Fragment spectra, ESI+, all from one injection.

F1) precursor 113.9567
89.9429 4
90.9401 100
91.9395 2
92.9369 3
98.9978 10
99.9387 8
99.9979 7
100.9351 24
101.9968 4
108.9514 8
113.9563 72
Likely inorganic or metal-containing ion. (p = 0.80). Eluted at 12.2 min.

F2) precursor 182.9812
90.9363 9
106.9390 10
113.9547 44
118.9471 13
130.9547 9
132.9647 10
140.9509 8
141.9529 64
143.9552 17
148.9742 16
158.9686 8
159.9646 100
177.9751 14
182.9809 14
Likely inorganic or metal-containing ion. (p = 0.80). Eluted at 12.3 min.

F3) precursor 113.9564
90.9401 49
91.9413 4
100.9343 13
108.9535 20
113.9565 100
Likely inorganic or metal-containing ion. (p = 0.80). Eluted at 10.6 min.

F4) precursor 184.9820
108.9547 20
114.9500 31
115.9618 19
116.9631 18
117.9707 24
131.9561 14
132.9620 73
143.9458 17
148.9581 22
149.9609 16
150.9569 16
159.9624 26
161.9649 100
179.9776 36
Likely inorganic or metal-containing ion. A better scan would help confirm this. (p = 0.76). Eluted at 12.2 min.

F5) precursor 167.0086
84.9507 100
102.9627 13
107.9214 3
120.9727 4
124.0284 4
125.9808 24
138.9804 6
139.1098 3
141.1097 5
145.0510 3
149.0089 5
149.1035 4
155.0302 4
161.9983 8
Likely inorganic or metal-containing ion. (p = 0.80). Eluted at 12.4 min.

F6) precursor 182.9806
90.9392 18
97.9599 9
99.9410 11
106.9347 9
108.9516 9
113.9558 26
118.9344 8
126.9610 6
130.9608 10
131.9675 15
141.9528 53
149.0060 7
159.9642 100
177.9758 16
Likely inorganic or metal-containing ion. (p = 0.80). Eluted at 10.5 min.

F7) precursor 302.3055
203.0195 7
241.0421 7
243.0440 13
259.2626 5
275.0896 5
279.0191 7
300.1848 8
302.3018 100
The ion is C18H40NO2+. Eluted at 11.5 min.

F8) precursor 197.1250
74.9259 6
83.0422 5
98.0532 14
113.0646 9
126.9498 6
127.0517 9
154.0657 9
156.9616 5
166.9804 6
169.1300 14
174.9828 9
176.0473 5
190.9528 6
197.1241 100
Precursor loses CO to 169.1300. Formula: undetermined. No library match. Eluted at 13.0 min.

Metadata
Species named by the depositors: Homo sapiens
Mass spectrometer: maXis
Study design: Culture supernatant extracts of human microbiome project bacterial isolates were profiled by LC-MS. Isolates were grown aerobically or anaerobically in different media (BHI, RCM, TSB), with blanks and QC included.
Strain: Escherichia coli 83972 (Serotype ON:KN)
Material: culture supernatant
Setting: aerobic
Method: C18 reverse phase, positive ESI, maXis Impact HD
Extract: SPE, 100% methanol elution
Medium: tryptic soy broth
Data set: HMP cultures full set
Accession: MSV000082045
